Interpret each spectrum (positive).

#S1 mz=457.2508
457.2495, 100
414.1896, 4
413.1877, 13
Ion formula probably C29H33N2O3+. A better scan would help confirm this. Retention 6.2 min.

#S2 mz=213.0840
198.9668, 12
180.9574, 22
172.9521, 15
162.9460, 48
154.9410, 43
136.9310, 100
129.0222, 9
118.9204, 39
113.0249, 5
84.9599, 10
Likely inorganic or metal-containing ion. Estimated probability 0.80. Retention 4.5 min.

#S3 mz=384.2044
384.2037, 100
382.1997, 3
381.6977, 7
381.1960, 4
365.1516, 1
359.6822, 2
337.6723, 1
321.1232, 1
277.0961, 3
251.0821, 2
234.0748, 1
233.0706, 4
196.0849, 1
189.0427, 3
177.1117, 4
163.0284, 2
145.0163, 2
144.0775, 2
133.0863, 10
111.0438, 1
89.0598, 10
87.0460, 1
Small ions: 133.0863 C6H13O3+, 111.0438 C6H7O2+, 89.0598 C4H9O2+. Possible markers: 133.0863 (polyethylene glycol unit), 89.0598 (polyethylene glycol unit). Retention 3.8 min.

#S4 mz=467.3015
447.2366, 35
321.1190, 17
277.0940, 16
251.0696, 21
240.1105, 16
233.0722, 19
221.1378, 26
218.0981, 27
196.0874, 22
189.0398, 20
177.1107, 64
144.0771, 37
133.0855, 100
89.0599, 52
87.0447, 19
Small ions: 133.0855 C6H13O3+, 89.0599 C4H9O2+. Possible markers: 133.0855 (polyethylene glycol unit), 89.0599 (polyethylene glycol unit). Retention 4.0 min.

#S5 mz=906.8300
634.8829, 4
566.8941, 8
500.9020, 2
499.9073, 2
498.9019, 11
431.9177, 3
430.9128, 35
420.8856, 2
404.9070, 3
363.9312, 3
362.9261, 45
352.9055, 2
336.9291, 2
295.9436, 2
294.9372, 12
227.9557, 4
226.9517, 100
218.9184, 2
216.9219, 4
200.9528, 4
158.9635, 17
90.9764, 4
Reads as salt cluster ion (C13H13O26Na14+). A better scan would help confirm this. Estimated probability 0.79. Retention 10.9 min.

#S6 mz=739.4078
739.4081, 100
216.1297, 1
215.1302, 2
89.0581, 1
Composition C33H64NaO16+; not identified further. Another ion of the same compound would help confirm this. Retention 4.6 min.

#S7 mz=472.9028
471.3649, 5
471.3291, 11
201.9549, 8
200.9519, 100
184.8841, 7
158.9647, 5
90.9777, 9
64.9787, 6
Likely inorganic or metal-containing ion. Estimated probability 0.80. Retention 10.3 min.

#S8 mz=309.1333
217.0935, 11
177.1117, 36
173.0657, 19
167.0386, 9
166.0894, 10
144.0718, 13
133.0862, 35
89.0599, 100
Tentative formulas, best first: C16H21O6+, score 0.67. Top candidate: [M+H]+ of C16H20O6. Under C16H21O6+: assigned ions: 177.1117 C8H17O4+, 133.0862 C6H13O3+, 89.0599 C4H9O2+. Retention 3.5 min.

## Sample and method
Source given for the study: Marine Sediment
Mass spectrometer: impact
Study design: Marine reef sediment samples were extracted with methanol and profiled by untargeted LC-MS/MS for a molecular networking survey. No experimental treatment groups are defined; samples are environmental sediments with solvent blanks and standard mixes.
Extract: 50% methanol
Method: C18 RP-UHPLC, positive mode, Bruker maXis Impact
Material: marine reef sediment
Study: SEED Sediment Samples Dec 2018
